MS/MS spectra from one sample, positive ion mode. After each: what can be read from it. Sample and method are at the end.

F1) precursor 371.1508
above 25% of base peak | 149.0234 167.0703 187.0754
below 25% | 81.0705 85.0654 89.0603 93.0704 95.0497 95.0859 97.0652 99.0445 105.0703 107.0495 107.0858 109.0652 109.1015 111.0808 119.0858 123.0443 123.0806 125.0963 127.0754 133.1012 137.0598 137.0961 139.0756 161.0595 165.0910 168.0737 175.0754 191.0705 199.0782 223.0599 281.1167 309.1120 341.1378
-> Low-mass fragments fit 137.0961 C9H13O+, 133.1012 C10H13+, 127.0754 C7H11O2+, 125.0963 C8H13O+, 123.0806 C8H11O+, 123.0443 C7H7O2+, 119.0858 C9H11+, 111.0808 C7H11O+, 109.1015 C8H13+, 109.0652 C7H9O+, 107.0858 C8H11+, 107.0495 C7H7O+, 105.0703 C8H9+, 99.0445 C5H7O2+, 97.0652 C6H9O+, 95.0859 C7H11+, 95.0497 C6H7O+, 93.0704 C7H9+, 89.0603 C4H9O2+, 85.0654 C5H9O+, 81.0705 C6H9+. Retention time: 3.1 min.

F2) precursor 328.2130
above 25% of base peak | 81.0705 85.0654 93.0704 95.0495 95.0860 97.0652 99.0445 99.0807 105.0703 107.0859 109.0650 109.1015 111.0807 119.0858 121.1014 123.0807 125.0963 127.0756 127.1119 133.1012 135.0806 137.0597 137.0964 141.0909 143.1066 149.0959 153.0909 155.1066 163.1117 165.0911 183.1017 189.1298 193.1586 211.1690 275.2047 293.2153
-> Low-mass fragments fit 163.1117 C11H15O+, 155.1066 C9H15O2+, 149.0959 C10H13O+, 143.1066 C8H15O2+, 141.0909 C8H13O2+, 137.0964 C9H13O+, 135.0806 C9H11O+, 133.1012 C10H13+, 127.1119 C8H15O+, 127.0756 C7H11O2+, 125.0963 C8H13O+, 123.0807 C8H11O+, 121.1014 C9H13+, 119.0858 C9H11+, 111.0807 C7H11O+, 109.1015 C8H13+, 109.0650 C7H9O+, 107.0859 C8H11+, 105.0703 C8H9+, 99.0807 C6H11O+, 99.0445 C5H7O2+, 97.0652 C6H9O+, 95.0860 C7H11+, 95.0495 C6H7O+, 93.0704 C7H9+, 85.0654 C5H9O+, 81.0705 C6H9+. Tentative formulas, best first: C17H30NO5+, score 0.28. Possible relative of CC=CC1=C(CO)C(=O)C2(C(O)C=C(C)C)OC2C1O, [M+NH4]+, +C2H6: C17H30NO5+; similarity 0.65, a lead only. Retention time: 3.1 min.

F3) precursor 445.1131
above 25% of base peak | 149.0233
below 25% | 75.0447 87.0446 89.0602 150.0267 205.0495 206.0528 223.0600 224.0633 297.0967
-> Best ion formula, uncertain: C22H21O10+. Retention time: 3.1 min.
Peak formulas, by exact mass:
- m/z 149.0233 C8H5O3+
- m/z 205.0495 C11H9O4+
- m/z 223.0600 C11H11O5+
- m/z 297.0967 C14H17O7+

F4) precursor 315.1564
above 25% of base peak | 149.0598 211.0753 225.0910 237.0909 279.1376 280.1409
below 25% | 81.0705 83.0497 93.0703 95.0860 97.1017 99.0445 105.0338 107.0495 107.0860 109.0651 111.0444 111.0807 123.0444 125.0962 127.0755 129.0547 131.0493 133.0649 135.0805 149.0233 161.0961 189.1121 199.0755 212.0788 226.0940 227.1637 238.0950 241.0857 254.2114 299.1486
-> The ion is C17H24NaO4+. This ion alone may not settle the call. Retention time: 3.1 min.

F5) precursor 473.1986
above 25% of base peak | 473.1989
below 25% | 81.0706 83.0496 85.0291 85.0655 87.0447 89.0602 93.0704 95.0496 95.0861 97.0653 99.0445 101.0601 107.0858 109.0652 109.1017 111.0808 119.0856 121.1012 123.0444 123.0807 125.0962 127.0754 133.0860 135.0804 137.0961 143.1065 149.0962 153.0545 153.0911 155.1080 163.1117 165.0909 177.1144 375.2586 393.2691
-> Ion C20H34NaO11+, likely [M+Na]+ of C20H34O11; structure open. This ion alone may not settle the call. Retention time: 3.2 min.
Peak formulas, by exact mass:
- m/z 81.0706 C6H9+
- m/z 83.0496 C5H7O+
- m/z 85.0291 C4H5O2+
- m/z 85.0655 C5H9O+
- m/z 87.0447 C4H7O2+
- m/z 89.0602 C4H9O2+
- m/z 93.0704 C7H9+
- m/z 95.0496 C6H7O+
- m/z 95.0861 C7H11+
- m/z 97.0653 C6H9O+
- m/z 99.0445 C5H7O2+
- m/z 101.0601 C5H9O2+
- m/z 107.0858 C8H11+
- m/z 109.0652 C7H9O+
- m/z 109.1017 C8H13+
- m/z 111.0808 C7H11O+
- m/z 119.0856 C9H11+
- m/z 121.1012 C9H13+
- m/z 123.0444 C7H7O2+
- m/z 123.0807 C8H11O+
- m/z 125.0962 C8H13O+
- m/z 127.0754 C7H11O2+
- m/z 133.0860 C6H13O3+
- m/z 135.0804 C9H11O+
- m/z 137.0961 C9H13O+
- m/z 143.1065 C8H15O2+
- m/z 149.0962 C10H13O+
- m/z 153.0545 C8H9O3+
- m/z 153.0911 C9H13O2+
- m/z 163.1117 C11H15O+
- m/z 165.0909 C10H13O2+
- m/z 473.1989 precursor

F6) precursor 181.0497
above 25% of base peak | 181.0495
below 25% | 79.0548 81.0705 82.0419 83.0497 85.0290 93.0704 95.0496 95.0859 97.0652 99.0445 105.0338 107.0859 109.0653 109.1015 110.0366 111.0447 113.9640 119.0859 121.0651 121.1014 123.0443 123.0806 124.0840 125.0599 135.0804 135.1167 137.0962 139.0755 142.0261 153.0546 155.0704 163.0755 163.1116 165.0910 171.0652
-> The ion is C9H9O4+. Retention time: 3.2 min.

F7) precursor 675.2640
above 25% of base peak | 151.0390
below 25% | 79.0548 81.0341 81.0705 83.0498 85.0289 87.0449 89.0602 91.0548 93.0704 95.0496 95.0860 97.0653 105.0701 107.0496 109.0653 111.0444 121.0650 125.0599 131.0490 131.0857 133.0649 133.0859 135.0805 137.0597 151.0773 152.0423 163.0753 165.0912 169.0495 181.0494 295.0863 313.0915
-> [M+H]+ of C34H42O14; a weak lead is COc1cc(CC(CO)C(CO)Cc2ccc(OC3OC(COC(=O)c4ccc(O)c(OC)c4)C(O)C(O)C3O)c(OC)c2)ccc1O or something close to it. Retention time: 3.3 min.
Peak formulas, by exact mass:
- m/z 79.0548 C6H7+
- m/z 81.0341 C5H5O+
- m/z 83.0498 C5H7O+
- m/z 89.0602 C4H9O2+
- m/z 95.0496 C6H7O+
- m/z 125.0599 C7H9O2+
- m/z 137.0597 C8H9O2+
- m/z 151.0390 C8H7O3+
- m/z 163.0753 C10H11O2+
- m/z 165.0912 C10H13O2+
- m/z 169.0495 C8H9O4+
- m/z 181.0494 C9H9O4+
- m/z 313.0915 C14H17O8+
Structure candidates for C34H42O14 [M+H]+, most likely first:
- 0.41 COc1cc(CC(CO)C(CO)Cc2ccc(OC3OC(COC(=O)c4ccc(O)c(OC)c4)C(O)C(O)C3O)c(OC)c2)ccc1O
- 0.59 something else

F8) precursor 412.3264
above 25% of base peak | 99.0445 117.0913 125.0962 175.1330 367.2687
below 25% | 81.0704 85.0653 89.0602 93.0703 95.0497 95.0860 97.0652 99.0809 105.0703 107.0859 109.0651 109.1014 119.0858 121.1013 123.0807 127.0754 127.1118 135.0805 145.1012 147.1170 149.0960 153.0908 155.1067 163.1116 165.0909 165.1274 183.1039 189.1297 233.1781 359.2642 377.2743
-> Best ion formula, uncertain: C20H46NO7+. Retention time: 3.3 min.
Peak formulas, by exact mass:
- m/z 81.0704 C6H9+
- m/z 85.0653 C5H9O+
- m/z 89.0602 C4H9O2+
- m/z 93.0703 C7H9+
- m/z 95.0497 C6H7O+
- m/z 95.0860 C7H11+
- m/z 97.0652 C6H9O+
- m/z 99.0445 C5H7O2+
- m/z 99.0809 C6H11O+
- m/z 105.0703 C8H9+
- m/z 107.0859 C8H11+
- m/z 109.0651 C7H9O+
- m/z 109.1014 C8H13+
- m/z 117.0913 C6H13O2+
- m/z 119.0858 C9H11+
- m/z 121.1013 C9H13+
- m/z 123.0807 C8H11O+
- m/z 125.0962 C8H13O+
- m/z 127.0754 C7H11O2+
- m/z 127.1118 C8H15O+
- m/z 135.0805 C9H11O+
- m/z 145.1012 C11H13+
- m/z 147.1170 C11H15+
- m/z 149.0960 C10H13O+
- m/z 153.0908 C9H13O2+
- m/z 155.1067 C9H15O2+
- m/z 163.1116 C11H15O+
- m/z 165.0909 C10H13O2+
- m/z 165.1274 C11H17O+
- m/z 175.1330 C9H19O3+
- m/z 367.2687 C18H39O7+ (C2H7N lost)
Structure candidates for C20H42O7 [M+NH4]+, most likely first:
- 0.21 CCOCC(C)OCC(C)OCC(C)OCC(C)OCC(C)OCC(C)O
- 0.09 CCOC(C)COC(C)COC(C)COC(C)COC(C)COC(C)CO
- 0.70 something else

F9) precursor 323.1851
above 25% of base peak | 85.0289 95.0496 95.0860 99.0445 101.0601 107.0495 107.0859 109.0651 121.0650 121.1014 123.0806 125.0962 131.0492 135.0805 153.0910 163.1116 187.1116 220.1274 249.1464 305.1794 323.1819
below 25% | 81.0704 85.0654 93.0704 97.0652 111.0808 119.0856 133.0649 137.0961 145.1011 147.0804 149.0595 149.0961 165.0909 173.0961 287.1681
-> Low-mass fragments fit 149.0961 C10H13O+, 145.1011 C11H13+, 137.0961 C9H13O+, 135.0805 C9H11O+, 125.0962 C8H13O+, 123.0806 C8H11O+, 121.1014 C9H13+, 121.0650 C8H9O+, 119.0856 C9H11+, 111.0808 C7H11O+, 109.0651 C7H9O+, 107.0859 C8H11+, 107.0495 C7H7O+, 101.0601 C5H9O2+, 99.0445 C5H7O2+, 97.0652 C6H9O+, 95.0860 C7H11+, 95.0496 C6H7O+, 93.0704 C7H9+, 85.0654 C5H9O+, 85.0289 C4H5O2+, 81.0704 C6H9+. Retention time: 3.3 min.

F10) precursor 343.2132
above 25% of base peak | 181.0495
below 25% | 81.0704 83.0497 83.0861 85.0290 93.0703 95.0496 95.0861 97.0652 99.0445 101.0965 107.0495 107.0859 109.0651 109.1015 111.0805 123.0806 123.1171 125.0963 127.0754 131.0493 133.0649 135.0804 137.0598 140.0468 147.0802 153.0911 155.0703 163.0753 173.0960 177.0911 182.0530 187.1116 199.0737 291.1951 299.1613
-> Low-mass fragments fit 155.0703 C8H11O3+, 127.0754 C7H11O2+, 125.0963 C8H13O+, 123.1171 C9H15+, 123.0806 C8H11O+, 109.0651 C7H9O+, 107.0859 C8H11+, 107.0495 C7H7O+, 101.0965 C6H13O+, 99.0445 C5H7O2+, 97.0652 C6H9O+, 95.0861 C7H11+, 95.0496 C6H7O+, 93.0703 C7H9+, 85.0290 C4H5O2+, 83.0861 C6H11+, 83.0497 C5H7O+, 81.0704 C6H9+. Retention time: 3.3 min.

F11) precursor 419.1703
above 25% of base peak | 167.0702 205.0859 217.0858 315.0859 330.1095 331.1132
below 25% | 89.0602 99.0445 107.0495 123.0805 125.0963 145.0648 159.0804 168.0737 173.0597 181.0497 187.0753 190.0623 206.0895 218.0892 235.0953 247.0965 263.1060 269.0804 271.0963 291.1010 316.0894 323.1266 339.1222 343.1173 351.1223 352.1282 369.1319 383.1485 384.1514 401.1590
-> [M+H]+ of C22H26O8; probably syringaresinol, COc1cc(C2OCC3C(c4cc(OC)c(O)c(OC)c4)OCC23)cc(OC)c1O or a near isomer. Retention time: 3.3 min.
Peak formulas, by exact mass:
- m/z 89.0602 C4H9O2+
- m/z 107.0495 C7H7O+
- m/z 125.0963 C8H13O+
- m/z 145.0648 C10H9O+
- m/z 159.0804 C11H11O+
- m/z 167.0702 C9H11O3+
- m/z 173.0597 C11H9O2+
- m/z 181.0497 C9H9O4+
- m/z 187.0753 C12H11O2+
- m/z 205.0859 C12H13O3+
- m/z 217.0858 C13H13O3+
- m/z 247.0965 C14H15O4+
- m/z 269.0804 C16H13O4+
- m/z 271.0963 C16H15O4+
- m/z 291.1010 C19H15O3+
- m/z 315.0859 C17H15O6+
- m/z 330.1095 C18H18O6+•
- m/z 339.1222 C20H19O5+ (C2H8O3 lost)
- m/z 343.1173 C19H19O6+ (C3H8O2 lost)
- m/z 351.1223 C21H19O5+ (CH8O3 lost)
- m/z 383.1485 C22H23O6+ (2 H2O lost)
- m/z 401.1590 C22H25O7+ (H2O lost)
Structure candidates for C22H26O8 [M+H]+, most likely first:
- 0.33 syringaresinol, COc1cc(C2OCC3C(c4cc(OC)c(O)c(OC)c4)OCC23)cc(OC)c1O
- 0.67 something else

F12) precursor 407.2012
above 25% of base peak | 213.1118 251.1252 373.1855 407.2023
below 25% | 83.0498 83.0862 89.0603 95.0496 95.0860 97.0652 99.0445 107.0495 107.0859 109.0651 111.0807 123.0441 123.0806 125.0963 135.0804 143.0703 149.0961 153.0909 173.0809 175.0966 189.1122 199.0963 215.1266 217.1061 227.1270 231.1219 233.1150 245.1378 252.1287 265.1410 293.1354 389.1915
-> Low-mass fragments fit 149.0961 C10H13O+, 143.0703 C7H11O3+, 135.0804 C9H11O+, 125.0963 C8H13O+, 123.0806 C8H11O+, 123.0441 C7H7O2+, 111.0807 C7H11O+, 109.0651 C7H9O+, 107.0859 C8H11+, 107.0495 C7H7O+, 99.0445 C5H7O2+, 97.0652 C6H9O+, 95.0860 C7H11+, 95.0496 C6H7O+, 89.0603 C4H9O2+, 83.0862 C6H11+, 83.0498 C5H7O+. Retention time: 3.3 min.

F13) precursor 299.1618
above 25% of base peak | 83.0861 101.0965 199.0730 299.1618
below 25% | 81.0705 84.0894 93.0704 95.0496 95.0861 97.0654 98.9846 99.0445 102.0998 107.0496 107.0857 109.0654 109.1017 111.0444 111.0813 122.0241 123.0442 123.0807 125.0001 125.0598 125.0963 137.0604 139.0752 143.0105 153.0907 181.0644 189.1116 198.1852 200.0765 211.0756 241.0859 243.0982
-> [M+H]+ of C12H27O6P; best candidate, uncertain: Bis(2-butoxyethyl) hydrogen phosphate, CCCCOCCOP(=O)(O)OCCOCCCC. Class: Organic phosphoric acids and derivatives. Retention time: 3.3 min.
Peak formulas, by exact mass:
- m/z 83.0861 C6H11+
- m/z 98.9846 H4O4P+
- m/z 99.0445 C5H7O2+
- m/z 101.0965 C6H13O+
- m/z 107.0496 C7H7O+
- m/z 111.0444 C6H7O2+
- m/z 125.0001 C2H6O4P+
- m/z 143.0105 C2H8O5P+
- m/z 199.0730 C6H16O5P+
- m/z 299.1618 precursor
Structure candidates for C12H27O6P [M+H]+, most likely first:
- 0.57 Bis(2-butoxyethyl) hydrogen phosphate, CCCCOCCOP(=O)(O)OCCOCCCC
- 0.43 something else

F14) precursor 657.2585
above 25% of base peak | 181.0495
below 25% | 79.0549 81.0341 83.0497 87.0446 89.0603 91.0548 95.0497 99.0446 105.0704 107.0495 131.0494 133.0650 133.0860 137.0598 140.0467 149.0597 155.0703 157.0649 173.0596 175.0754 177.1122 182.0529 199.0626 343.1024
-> Low-mass fragments fit 133.0860 C6H13O3+, 107.0495 C7H7O+, 89.0603 C4H9O2+, 87.0446 C4H7O2+. Often a marker: 89.0603 (polyethylene glycol unit); isomers are possible. Retention time: 3.4 min.

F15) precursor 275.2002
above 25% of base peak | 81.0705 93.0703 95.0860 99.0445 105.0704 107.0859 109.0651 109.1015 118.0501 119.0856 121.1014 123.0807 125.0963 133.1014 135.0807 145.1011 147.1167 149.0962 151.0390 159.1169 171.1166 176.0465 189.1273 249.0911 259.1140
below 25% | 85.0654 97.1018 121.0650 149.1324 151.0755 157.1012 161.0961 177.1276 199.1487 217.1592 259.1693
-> Low-mass fragments fit 171.1166 C13H15+, 159.1169 C12H15+, 157.1012 C12H13+, 149.1324 C11H17+, 149.0962 C10H13O+, 147.1167 C11H15+, 145.1011 C11H13+, 135.0807 C9H11O+, 133.1014 C10H13+, 125.0963 C8H13O+, 123.0807 C8H11O+, 121.1014 C9H13+, 121.0650 C8H9O+, 119.0856 C9H11+, 109.1015 C8H13+, 109.0651 C7H9O+, 107.0859 C8H11+, 105.0704 C8H9+, 99.0445 C5H7O2+, 97.1018 C7H13+, 95.0860 C7H11+, 93.0703 C7H9+, 85.0654 C5H9O+, 81.0705 C6H9+. Retention time: 3.4 min.

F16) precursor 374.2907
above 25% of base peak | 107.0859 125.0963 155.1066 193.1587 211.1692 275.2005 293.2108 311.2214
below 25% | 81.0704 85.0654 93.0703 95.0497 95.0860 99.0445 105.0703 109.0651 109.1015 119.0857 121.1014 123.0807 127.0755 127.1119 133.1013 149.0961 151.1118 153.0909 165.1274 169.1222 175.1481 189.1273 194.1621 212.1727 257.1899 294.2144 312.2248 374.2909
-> Best ion formula, uncertain: C20H40NO5+. This scan alone may not settle the call. Retention time: 3.4 min.
Peak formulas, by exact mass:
- m/z 81.0704 C6H9+
- m/z 85.0654 C5H9O+
- m/z 93.0703 C7H9+
- m/z 95.0497 C6H7O+
- m/z 95.0860 C7H11+
- m/z 99.0445 C5H7O2+
- m/z 105.0703 C8H9+
- m/z 107.0859 C8H11+
- m/z 109.0651 C7H9O+
- m/z 109.1015 C8H13+
- m/z 119.0857 C9H11+
- m/z 121.1014 C9H13+
- m/z 123.0807 C8H11O+
- m/z 125.0963 C8H13O+
- m/z 127.0755 C7H11O2+
- m/z 127.1119 C8H15O+
- m/z 133.1013 C10H13+
- m/z 149.0961 C10H13O+
- m/z 151.1118 C10H15O+
- m/z 153.0909 C9H13O2+
- m/z 155.1066 C9H15O2+
- m/z 165.1274 C11H17O+
- m/z 169.1222 C10H17O2+
- m/z 175.1481 C13H19+
- m/z 189.1273 C13H17O+
- m/z 193.1587 C13H21O+
- m/z 211.1692 C13H23O2+
- m/z 257.1899 C18H25O+
- m/z 275.2005 C18H27O2+ (C2H13NO3 lost)
- m/z 293.2108 C18H29O3+ (C2H11NO2 lost)
- m/z 311.2214 C18H31O4+ (C2H9NO lost)
- m/z 374.2909 precursor

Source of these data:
Listed for the study as a whole: Homo sapiens, environmental samples
Instrument: Orbitrap (Q-Exactive)
Preparation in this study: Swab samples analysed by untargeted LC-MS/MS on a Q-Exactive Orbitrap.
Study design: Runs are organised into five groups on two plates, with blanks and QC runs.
Run details: material: swab
